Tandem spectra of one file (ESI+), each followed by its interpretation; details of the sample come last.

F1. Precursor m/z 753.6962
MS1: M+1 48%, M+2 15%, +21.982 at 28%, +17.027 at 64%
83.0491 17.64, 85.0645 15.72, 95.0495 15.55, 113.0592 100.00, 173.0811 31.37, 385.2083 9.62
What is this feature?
Low-mass fragments fit 113.0592 C6H9O2+, 85.0645 C5H9O+, 83.0491 C5H7O+. Formula: undetermined. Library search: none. tR 1147 s. Energy setting: 30.

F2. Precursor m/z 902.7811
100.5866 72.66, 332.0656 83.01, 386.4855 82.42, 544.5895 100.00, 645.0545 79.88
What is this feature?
Composition C56H104NO7+; not identified further. A better scan would help confirm this. Some main peaks are unassigned, so the spectrum may be mixed. The spectrum may be mixed. tR 1156 s. Energy setting: 30.

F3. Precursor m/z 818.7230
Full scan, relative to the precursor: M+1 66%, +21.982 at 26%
88.1120 100.00, 184.0733 16.77 <C9H12O4+•>, 368.2736 8.50
Identity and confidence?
Tentative composition C51H96NO6+. tR 1159 s. Energy setting: 30.

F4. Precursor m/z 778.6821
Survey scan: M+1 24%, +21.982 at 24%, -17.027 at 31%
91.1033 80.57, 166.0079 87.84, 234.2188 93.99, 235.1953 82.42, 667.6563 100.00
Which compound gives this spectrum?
Tentative composition C48H90NO6+. What was isolated is the M+2 isotope of that ion. tR 1159 s. Energy setting: 30.

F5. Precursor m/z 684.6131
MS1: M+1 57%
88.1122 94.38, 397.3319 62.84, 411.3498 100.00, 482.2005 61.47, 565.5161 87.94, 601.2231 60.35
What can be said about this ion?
Tentative composition C41H82NO6+. tR 1163 s. Energy setting: 30.

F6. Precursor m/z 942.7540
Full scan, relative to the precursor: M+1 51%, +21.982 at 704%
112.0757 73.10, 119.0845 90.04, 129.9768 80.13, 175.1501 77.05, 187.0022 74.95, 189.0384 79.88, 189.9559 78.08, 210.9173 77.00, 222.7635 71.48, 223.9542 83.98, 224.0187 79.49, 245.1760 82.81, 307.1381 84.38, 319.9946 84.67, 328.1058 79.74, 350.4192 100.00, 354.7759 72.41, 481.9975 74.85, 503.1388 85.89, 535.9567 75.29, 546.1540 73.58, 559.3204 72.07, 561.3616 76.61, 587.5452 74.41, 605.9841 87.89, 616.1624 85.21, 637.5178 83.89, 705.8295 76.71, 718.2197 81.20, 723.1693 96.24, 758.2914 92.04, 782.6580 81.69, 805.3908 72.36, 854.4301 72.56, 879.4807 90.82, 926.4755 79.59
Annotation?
Tentative composition C61H100NO6+. Some main peaks are unassigned, so the spectrum may be mixed. tR 1170 s. Energy setting: 30.

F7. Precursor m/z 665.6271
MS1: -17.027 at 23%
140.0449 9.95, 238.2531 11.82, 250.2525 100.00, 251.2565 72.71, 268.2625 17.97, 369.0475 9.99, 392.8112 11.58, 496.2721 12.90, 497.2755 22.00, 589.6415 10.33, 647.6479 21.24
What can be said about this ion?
Composition C42H82NO4+; not identified further. What was isolated is the M+1 isotope of that ion. tR 1170 s. Energy setting: 30.

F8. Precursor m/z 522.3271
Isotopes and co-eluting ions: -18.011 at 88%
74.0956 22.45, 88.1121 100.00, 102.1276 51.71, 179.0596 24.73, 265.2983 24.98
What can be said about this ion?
Low-mass fragments fit 102.1276 C6H16N+, 88.1121 C5H14N+. Formula: undetermined. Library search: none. tR 1170 s. Energy setting: 30.

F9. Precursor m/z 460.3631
59.0603 46.22, 88.1119 100.00, 102.1275 32.89, 115.0652 18.69, 119.0854 32.89 <C9H11+>, 159.0654 96.48 <C7H11O4+>, 235.0119 17.92, 380.0936 19.64, 383.3162 42.85
Best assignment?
Tentative composition C25H50NO6+. The spectrum may be mixed. tR 1174 s. Energy setting: 30.

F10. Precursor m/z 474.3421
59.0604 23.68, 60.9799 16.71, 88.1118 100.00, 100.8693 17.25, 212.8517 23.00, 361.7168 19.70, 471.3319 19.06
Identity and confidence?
Low-mass fragments fit 88.1118 C5H14N+, 59.0604 C2H7N2+. Formula: undetermined. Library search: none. The spectrum may be mixed. tR 1180 s. Energy setting: 30.

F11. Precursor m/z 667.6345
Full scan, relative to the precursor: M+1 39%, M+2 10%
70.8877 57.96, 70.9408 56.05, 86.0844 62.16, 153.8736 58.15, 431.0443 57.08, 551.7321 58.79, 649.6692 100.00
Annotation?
Likely inorganic or metal-containing ion. tR 1183 s. Energy setting: 30.

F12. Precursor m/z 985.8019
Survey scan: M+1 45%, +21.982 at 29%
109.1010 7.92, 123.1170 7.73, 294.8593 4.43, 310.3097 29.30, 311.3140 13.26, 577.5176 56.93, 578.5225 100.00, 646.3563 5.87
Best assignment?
Composition C57H111NO9P+; not identified further. What was isolated is the M+1 isotope of that ion. tR 1190 s. Energy setting: 30.

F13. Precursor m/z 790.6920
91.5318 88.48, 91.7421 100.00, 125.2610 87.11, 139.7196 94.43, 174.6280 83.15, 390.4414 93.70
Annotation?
Tentative composition C49H92NO6+. A better scan would help confirm this. Some main peaks are unassigned, so the spectrum may be mixed. tR 1193 s. Energy setting: 30.

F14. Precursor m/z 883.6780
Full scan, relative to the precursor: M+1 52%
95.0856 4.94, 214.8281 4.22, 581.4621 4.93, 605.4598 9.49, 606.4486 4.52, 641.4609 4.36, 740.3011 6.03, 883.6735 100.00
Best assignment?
Tentative composition C53H96KO7+. Another ion of the same compound would help confirm this. tR 1198 s. Energy setting: 30.

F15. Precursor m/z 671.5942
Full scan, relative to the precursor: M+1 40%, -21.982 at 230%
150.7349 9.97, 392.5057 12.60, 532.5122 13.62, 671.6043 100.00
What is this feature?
Tentative composition C42H80NaO4+. Another ion of the same compound would help confirm this. tR 1200 s. Energy setting: 30.

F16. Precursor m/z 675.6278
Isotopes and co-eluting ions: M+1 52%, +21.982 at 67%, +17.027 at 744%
71.0854 26.98 <C5H11+>, 81.0696 14.37 <C6H9+>, 83.0854 64.40 <C6H11+>, 85.1010 26.46 <C6H13+>, 95.0853 15.38 <C7H11+>, 97.1009 100.00 <C7H13+>, 107.0851 5.46 <C8H11+>, 109.1008 12.76 <C8H13+>, 111.1165 68.70 <C8H15+>, 121.1010 7.45 <C9H13+>, 123.1166 8.60 <C9H15+>, 125.1322 26.61 <C9H17+>, 133.1009 7.10 <C10H13+>, 135.1167 5.51 <C10H15+>, 137.1326 4.43 <C10H17+>, 139.1480 5.94 <C10H19+>, 147.1169 7.14 <C11H15+>, 149.1327 7.15 <C11H17+>, 161.1321 7.92 <C12H17+>, 163.1479 8.15 <C12H19+>, 165.1269 4.61 <C11H17O+>, 175.1478 6.94 <C13H19+>, 245.2263 21.00 <C18H29+>, 263.2370 14.86 <C18H31O+>
Best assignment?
Tentative composition C44H83O4+. tR 1202 s. Energy setting: 30.

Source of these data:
Organism or sample type: Caenorhabditis elegans
Acquired on: Thermo Orbitrap ID-X Tribrid
Time: day 1 adult
Genotype: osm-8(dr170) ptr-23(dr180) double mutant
Medium: NGM plates with OP50, 51 mM NaCl
Material: whole worms (day 1 adults)
Method: positive mode lipidomics, C18
Sample: sample source: C.Elegans tissue
Dataset: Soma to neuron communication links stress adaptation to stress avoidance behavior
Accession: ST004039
